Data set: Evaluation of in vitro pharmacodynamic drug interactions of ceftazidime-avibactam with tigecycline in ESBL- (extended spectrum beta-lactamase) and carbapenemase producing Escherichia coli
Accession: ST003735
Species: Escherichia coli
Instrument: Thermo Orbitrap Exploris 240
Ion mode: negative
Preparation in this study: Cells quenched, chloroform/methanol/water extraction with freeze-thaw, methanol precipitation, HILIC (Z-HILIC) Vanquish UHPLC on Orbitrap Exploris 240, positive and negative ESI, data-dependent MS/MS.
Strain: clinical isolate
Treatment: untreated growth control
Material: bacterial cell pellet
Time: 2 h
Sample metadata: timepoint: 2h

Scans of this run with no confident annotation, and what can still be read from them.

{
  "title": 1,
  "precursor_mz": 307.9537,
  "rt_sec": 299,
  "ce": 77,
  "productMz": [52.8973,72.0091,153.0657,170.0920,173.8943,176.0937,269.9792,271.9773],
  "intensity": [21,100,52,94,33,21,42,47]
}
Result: Mass differences fit HCl to 271.9773.

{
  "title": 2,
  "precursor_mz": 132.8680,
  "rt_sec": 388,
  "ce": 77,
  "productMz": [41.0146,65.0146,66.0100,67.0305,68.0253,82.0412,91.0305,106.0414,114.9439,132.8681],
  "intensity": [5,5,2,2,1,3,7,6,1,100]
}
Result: Unknown.

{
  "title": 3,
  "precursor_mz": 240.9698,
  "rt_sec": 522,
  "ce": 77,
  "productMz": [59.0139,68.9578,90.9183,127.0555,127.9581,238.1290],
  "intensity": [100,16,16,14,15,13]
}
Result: No confident match or formula.

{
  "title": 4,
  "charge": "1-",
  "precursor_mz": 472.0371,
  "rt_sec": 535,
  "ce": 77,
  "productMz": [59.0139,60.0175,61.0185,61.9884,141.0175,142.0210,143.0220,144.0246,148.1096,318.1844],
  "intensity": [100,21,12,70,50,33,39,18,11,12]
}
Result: Unassigned.

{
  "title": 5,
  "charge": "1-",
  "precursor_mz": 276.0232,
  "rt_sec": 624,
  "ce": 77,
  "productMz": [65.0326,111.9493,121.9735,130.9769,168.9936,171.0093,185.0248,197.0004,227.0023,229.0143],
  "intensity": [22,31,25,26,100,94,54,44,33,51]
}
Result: Formula candidates: C14H8ClFNO2-, score 0.13.
